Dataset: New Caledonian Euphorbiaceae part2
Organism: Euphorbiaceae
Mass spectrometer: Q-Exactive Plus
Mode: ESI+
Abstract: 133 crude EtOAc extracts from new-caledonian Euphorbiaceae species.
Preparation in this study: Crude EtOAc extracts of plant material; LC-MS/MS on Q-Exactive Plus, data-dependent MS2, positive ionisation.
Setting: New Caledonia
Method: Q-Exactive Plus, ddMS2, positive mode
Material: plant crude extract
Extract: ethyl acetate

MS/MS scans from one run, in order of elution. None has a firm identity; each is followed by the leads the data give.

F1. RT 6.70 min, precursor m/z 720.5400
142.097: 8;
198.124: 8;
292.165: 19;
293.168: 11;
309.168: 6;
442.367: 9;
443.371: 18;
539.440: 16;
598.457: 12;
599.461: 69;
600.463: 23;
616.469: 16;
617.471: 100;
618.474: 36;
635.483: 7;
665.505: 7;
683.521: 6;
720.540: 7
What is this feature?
Fragments with one fitting formula: 142.097 C6H12N3O+.

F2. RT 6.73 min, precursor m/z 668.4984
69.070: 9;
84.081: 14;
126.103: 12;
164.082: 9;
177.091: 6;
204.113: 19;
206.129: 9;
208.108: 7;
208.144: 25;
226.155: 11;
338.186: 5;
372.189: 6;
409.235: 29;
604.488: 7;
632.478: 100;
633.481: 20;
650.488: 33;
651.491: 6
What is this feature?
Fragments with one fitting formula: 126.103 C6H12N3+, 84.081 C5H10N+, 69.070 C5H9+.

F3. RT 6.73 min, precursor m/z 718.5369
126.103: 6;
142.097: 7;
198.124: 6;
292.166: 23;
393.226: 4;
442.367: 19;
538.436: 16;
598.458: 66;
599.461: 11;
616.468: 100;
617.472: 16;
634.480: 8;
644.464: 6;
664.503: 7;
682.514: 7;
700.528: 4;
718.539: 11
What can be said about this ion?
Fragments with one fitting formula: 142.097 C6H12N3O+, 126.103 C6H12N3+.

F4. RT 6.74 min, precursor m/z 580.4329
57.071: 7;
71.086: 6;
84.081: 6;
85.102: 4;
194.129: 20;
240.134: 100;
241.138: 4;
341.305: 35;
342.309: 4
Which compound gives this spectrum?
Fragments with one fitting formula: 84.081 C5H10N+, 71.086 C5H11+.

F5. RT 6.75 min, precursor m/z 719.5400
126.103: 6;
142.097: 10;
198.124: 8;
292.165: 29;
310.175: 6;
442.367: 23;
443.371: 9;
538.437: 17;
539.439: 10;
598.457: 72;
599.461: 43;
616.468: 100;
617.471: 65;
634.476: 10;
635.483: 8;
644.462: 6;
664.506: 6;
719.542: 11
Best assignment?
Fragments with one fitting formula: 142.097 C6H12N3O+, 126.103 C6H12N3+.

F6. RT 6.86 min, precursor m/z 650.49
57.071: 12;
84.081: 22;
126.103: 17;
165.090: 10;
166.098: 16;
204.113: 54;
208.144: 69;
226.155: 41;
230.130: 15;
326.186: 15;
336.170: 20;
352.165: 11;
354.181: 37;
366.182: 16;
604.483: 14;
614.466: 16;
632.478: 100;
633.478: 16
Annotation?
Fragments with one fitting formula: 166.098 C8H12N3O+, 126.103 C6H12N3+, 84.081 C5H10N+. Possible markers: 84.081 (lysine or pipecolate immonium).

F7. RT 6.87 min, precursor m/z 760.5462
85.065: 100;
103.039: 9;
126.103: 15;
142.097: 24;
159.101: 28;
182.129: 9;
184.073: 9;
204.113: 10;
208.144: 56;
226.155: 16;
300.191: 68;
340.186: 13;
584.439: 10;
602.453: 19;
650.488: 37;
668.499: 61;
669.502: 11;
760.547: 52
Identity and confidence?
Fragments with one fitting formula: 142.097 C6H12N3O+, 126.103 C6H12N3+, 103.039 C4H7O3+, 85.065 C5H9O+.

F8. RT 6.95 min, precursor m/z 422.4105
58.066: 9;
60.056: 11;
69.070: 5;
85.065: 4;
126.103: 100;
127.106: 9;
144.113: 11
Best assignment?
Fragments with one fitting formula: 144.113 C6H14N3O+, 126.103 C6H12N3+, 58.066 C3H8N+.

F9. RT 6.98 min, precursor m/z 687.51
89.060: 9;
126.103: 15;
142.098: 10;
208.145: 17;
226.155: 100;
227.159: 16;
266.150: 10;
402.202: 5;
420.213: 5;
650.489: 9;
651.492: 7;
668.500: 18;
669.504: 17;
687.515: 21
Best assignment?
Fragments with one fitting formula: 142.098 C6H12N3O+, 126.103 C6H12N3+, 89.060 C4H9O2+.

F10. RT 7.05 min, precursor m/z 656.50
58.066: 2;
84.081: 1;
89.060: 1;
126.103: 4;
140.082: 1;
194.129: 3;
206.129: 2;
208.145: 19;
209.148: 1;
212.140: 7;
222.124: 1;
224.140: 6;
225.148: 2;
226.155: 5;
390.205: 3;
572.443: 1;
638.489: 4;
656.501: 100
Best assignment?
Fragments with one fitting formula: 140.082 C6H10N3O+, 126.103 C6H12N3+, 89.060 C4H9O2+, 84.081 C5H10N+.

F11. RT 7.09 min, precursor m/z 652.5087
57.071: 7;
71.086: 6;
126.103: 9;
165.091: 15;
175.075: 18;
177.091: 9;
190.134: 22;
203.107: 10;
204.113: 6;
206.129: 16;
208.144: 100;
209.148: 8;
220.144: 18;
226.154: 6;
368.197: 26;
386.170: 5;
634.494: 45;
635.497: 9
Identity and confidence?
Fragments with one fitting formula: 126.103 C6H12N3+, 71.086 C5H11+.

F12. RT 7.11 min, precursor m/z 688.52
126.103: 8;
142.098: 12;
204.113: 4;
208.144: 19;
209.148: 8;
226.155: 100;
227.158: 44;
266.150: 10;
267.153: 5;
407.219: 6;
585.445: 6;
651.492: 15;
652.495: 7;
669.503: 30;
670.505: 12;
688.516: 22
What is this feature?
Fragments with one fitting formula: 142.098 C6H12N3O+, 126.103 C6H12N3+.

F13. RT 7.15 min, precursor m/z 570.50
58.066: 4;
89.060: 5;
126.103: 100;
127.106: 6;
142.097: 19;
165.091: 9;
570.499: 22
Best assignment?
Fragments with one fitting formula: 142.097 C6H12N3O+, 126.103 C6H12N3+, 89.060 C4H9O2+.

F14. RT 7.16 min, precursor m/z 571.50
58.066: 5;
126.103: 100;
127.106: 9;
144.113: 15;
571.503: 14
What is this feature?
Fragments with one fitting formula: 144.113 C6H14N3O+, 126.103 C6H12N3+.

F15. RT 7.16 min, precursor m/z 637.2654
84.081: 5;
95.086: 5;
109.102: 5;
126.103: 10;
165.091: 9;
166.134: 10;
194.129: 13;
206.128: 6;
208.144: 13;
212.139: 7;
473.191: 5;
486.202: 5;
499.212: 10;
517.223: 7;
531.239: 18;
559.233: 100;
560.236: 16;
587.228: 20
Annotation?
Fragments with one fitting formula: 166.134 C9H16N3+, 126.103 C6H12N3+, 84.081 C5H10N+.

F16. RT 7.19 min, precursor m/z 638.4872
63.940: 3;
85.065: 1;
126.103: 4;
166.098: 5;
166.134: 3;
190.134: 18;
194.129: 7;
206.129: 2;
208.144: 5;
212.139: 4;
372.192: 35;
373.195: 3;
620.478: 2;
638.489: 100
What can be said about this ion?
Fragments with one fitting formula: 166.134 C9H16N3+, 166.098 C8H12N3O+, 126.103 C6H12N3+.

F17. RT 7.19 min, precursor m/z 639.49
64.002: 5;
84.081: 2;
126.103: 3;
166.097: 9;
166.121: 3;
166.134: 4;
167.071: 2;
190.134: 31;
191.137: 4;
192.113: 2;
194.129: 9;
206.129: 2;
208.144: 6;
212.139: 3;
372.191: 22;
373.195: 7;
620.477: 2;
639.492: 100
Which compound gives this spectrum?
Fragments with one fitting formula: 167.071 C9H11O3+, 166.134 C9H16N3+, 166.097 C8H12N3O+, 126.103 C6H12N3+, 84.081 C5H10N+.

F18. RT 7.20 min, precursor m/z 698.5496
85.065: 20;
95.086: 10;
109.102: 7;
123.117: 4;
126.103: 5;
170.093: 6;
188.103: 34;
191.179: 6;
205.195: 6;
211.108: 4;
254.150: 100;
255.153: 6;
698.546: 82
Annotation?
Fragments with one fitting formula: 170.093 C7H12N3O2+, 109.102 C8H13+, 95.086 C7H11+, 85.065 C5H9O+.

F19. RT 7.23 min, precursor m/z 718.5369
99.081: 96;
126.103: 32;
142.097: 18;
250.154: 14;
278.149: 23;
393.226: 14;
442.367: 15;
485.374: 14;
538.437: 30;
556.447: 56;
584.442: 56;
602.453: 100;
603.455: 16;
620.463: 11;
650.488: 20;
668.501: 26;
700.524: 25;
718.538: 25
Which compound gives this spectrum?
Fragments with one fitting formula: 142.097 C6H12N3O+, 126.103 C6H12N3+, 99.081 C6H11O+.

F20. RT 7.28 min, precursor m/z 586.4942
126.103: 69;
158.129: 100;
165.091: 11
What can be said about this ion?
Fragments with one fitting formula: 158.129 C7H16N3O+, 126.103 C6H12N3+.

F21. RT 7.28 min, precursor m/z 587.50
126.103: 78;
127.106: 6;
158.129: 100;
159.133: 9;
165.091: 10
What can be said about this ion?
Fragments with one fitting formula: 158.129 C7H16N3O+, 126.103 C6H12N3+.

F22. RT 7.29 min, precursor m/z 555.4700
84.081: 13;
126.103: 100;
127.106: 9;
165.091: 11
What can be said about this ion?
Fragments with one fitting formula: 126.103 C6H12N3+, 84.081 C5H10N+.

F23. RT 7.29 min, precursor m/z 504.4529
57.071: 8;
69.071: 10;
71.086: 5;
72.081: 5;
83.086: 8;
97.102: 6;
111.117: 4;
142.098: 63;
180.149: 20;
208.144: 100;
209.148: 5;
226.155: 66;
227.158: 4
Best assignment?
Fragments with one fitting formula: 142.098 C6H12N3O+, 97.102 C7H13+, 83.086 C6H11+, 72.081 C4H10N+, 71.086 C5H11+, 69.071 C5H9+.

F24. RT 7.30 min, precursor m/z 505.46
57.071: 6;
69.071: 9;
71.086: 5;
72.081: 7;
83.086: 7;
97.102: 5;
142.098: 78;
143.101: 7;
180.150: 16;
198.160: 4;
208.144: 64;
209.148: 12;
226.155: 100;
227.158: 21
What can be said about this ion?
Fragments with one fitting formula: 142.098 C6H12N3O+, 97.102 C7H13+, 83.086 C6H11+, 72.081 C4H10N+, 69.071 C5H9+.

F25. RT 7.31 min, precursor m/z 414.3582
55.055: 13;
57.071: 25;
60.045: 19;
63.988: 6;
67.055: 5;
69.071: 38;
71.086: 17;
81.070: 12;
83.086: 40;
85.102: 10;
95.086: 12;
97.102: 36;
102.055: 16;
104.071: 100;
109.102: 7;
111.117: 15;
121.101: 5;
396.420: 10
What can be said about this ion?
Fragments with one fitting formula: 111.117 C8H15+, 109.102 C8H13+, 104.071 C4H10NO2+, 102.055 C4H8NO2+, 97.102 C7H13+, 95.086 C7H11+, 85.102 C6H13+, 83.086 C6H11+, 81.070 C6H9+, 71.086 C5H11+, 69.071 C5H9+.
